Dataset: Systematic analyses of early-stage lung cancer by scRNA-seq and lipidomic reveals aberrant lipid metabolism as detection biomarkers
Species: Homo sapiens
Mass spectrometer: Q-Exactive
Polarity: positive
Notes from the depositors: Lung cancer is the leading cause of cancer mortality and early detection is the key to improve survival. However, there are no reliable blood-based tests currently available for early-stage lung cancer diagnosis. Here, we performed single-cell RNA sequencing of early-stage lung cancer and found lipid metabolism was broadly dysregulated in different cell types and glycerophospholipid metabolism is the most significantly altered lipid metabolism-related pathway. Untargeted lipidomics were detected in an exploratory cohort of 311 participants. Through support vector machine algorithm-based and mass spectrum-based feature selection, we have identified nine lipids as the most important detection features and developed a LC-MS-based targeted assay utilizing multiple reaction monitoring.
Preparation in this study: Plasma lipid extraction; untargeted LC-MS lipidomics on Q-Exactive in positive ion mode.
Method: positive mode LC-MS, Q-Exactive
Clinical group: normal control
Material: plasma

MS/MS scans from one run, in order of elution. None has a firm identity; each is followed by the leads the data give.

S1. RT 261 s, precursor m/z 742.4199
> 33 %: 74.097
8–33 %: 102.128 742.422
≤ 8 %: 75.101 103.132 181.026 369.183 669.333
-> Fragments with one fitting formula: 102.128 C6H16N+, 74.097 C4H12N+.

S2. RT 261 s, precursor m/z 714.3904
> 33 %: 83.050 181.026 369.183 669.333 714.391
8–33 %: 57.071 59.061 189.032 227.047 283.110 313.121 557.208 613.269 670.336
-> Mass differences fit C2H7N to 669.333. Fragments with one fitting formula: 59.061 C2H7N2+, 57.071 C4H9+.

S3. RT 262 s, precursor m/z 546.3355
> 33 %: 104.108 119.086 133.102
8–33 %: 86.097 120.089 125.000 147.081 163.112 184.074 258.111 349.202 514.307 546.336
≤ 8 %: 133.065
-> Fragments with one fitting formula: 133.102 C10H13+, 119.086 C9H11+, 104.108 C5H14NO+, 86.097 C5H12N+. Commonly read as 104.108 (choline), though other structures fit.

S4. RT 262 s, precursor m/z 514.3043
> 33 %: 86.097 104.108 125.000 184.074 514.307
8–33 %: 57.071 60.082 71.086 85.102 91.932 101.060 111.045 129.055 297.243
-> Fragments with one fitting formula: 104.108 C5H14NO+, 86.097 C5H12N+, 85.102 C6H13+, 71.086 C5H11+, 60.082 C3H10N+, 57.071 C4H9+. Commonly read as 104.108 (choline), though other structures fit.

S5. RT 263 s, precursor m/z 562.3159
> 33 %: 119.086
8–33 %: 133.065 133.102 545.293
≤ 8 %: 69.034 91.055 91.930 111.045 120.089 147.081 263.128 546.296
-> Mass differences fit NH3 to 545.293. Fragments with one fitting formula: 133.102 C10H13+, 119.086 C9H11+.

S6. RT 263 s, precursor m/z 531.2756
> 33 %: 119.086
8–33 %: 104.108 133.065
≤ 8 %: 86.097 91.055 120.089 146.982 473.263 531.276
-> Fragments with one fitting formula: 119.086 C9H11+, 104.108 C5H14NO+. Ranked ion formulas (unconfirmed): C21H43N2O13+ (score 0.12, explains 91%).

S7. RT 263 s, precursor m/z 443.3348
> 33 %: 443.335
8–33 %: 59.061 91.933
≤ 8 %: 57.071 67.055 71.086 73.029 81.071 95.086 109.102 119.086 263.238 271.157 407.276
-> Best ion formula, uncertain: C23H48NaO6+. Another ion of the same compound would help confirm this.

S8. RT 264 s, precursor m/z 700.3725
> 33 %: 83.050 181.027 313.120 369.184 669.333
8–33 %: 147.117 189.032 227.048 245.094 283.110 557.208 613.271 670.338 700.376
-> Mass differences fit CH5N to 669.333.
